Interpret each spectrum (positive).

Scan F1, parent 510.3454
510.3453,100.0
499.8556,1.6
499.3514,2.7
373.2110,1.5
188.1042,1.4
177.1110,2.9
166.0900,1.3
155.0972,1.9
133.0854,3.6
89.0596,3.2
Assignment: Tentative composition C25H54NO5P2+. A better scan would help confirm this. RT 486 s.

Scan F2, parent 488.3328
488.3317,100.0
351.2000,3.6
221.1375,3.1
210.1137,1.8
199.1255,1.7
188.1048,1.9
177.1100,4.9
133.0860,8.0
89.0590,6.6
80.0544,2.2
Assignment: Small ions: 133.0860 C6H13O3+, 89.0590 C4H9O2+. RT 486 s.

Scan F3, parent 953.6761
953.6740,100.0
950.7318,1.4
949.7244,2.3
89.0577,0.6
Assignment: Tentative composition C48H98NaO16+. This ion alone may not settle the call. RT 486 s.

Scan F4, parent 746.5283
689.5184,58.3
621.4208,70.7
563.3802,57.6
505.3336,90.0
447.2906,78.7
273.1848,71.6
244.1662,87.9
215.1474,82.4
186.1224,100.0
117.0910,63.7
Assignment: Small ions: 117.0910 C6H13O2+. RT 488 s.

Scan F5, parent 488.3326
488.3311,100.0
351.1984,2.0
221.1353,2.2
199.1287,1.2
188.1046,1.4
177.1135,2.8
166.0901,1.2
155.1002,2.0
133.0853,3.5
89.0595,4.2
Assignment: Small ions: 89.0595 C4H9O2+. RT 488 s.

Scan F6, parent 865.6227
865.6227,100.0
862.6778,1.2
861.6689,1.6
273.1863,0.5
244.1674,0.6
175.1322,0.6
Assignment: Tentative composition C44H90NaO14+. This ion alone may not settle the call. RT 488 s.

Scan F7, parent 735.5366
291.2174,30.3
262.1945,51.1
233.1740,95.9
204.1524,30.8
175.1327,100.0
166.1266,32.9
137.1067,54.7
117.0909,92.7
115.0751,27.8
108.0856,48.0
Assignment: Small ions: 137.1067 C8H13N2+, 117.0909 C6H13O2+, 115.0751 C6H11O2+. RT 489 s.

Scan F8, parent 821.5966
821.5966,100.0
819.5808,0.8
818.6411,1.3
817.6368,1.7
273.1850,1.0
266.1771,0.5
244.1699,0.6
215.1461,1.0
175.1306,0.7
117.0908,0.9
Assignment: Tentative composition C42H86NaO13+. This ion alone may not settle the call. RT 490 s.
